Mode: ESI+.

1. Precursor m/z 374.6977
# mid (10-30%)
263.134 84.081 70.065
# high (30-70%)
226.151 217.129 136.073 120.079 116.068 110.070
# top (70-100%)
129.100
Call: By mass alone: 84.081 C5H10N+, 70.065 C4H8N+. Commonly read as 84.081 (lysine or pipecolate immonium), 70.065 (proline immonium), though other structures fit. Retention 3.6 min.

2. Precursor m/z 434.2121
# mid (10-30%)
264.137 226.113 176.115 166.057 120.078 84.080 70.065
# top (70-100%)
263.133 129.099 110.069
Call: By mass alone: 84.080 C5H10N+, 70.065 C4H8N+. Commonly read as 84.080 (lysine or pipecolate immonium), 70.065 (proline immonium), though other structures fit. Retention 3.6 min.

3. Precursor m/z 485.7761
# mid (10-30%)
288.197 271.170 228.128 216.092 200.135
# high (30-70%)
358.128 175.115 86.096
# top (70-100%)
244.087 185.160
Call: By mass alone: 86.096 C5H12N+. Commonly read as 86.096 (leucine or isoleucine immonium), though other structures fit. Retention 3.7 min.

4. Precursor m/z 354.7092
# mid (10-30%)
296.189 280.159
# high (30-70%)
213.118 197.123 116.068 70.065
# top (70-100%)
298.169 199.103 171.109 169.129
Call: By mass alone: 70.065 C4H8N+. Commonly read as 70.065 (proline immonium), though other structures fit. Retention 3.7 min.

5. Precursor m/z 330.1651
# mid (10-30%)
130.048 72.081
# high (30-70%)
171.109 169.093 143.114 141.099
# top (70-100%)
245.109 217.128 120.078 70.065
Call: Best ion formula, uncertain: C14H24N3O6+. Retention 3.7 min.

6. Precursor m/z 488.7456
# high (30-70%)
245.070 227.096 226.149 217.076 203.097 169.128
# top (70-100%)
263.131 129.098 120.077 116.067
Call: Unassigned. Retention 3.8 min.

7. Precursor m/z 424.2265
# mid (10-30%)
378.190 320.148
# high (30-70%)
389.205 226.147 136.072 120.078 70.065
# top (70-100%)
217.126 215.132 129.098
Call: By mass alone: 70.065 C4H8N+. Commonly read as 70.065 (proline immonium), though other structures fit. Retention 3.8 min.

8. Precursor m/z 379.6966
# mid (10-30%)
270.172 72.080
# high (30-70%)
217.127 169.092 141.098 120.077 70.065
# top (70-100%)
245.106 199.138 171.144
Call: By mass alone: 72.080 C4H10N+, 70.065 C4H8N+. Commonly read as 70.065 (proline immonium), though other structures fit. Retention 3.9 min.

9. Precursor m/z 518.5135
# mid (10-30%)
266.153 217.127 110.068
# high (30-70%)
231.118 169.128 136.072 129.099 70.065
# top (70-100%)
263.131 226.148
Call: By mass alone: 70.065 C4H8N+. Commonly read as 70.065 (proline immonium), though other structures fit. Retention 3.9 min.

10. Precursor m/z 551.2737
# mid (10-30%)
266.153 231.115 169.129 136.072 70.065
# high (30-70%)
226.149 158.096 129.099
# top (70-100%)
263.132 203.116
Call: By mass alone: 70.065 C4H8N+. Commonly read as 70.065 (proline immonium), though other structures fit. Retention 3.9 min.

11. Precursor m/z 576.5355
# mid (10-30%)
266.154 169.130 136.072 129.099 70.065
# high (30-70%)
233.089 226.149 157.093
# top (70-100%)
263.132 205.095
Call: By mass alone: 70.065 C4H8N+. Commonly read as 70.065 (proline immonium), though other structures fit. Retention 4.0 min.

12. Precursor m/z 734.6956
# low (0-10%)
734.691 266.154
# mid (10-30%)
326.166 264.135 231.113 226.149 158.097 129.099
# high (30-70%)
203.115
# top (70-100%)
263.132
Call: By mass alone: 158.097 C11H12N+. Retention 4.0 min.

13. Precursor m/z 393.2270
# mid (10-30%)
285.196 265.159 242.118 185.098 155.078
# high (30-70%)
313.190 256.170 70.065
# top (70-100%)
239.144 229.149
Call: By mass alone: 70.065 C4H8N+. Commonly read as 70.065 (proline immonium), though other structures fit. Retention 4.0 min.

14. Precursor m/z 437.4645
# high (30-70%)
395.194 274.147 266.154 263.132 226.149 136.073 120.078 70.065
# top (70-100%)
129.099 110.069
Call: By mass alone: 70.065 C4H8N+. Commonly read as 70.065 (proline immonium), though other structures fit. Retention 4.1 min.

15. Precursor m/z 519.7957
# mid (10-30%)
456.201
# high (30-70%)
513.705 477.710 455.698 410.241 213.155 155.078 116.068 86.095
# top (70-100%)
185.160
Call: By mass alone: 86.095 C5H12N+. Commonly read as 86.095 (leucine or isoleucine immonium), though other structures fit. Retention 4.1 min.

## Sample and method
Source given for the study: food metagenome
Acquired on: maXis
Sample: extract: ethanol-water; method: C18 reverse phase, positive ESI, maXis Impact HD; material: food
Project: GFOP - Food - Plate1-26;28
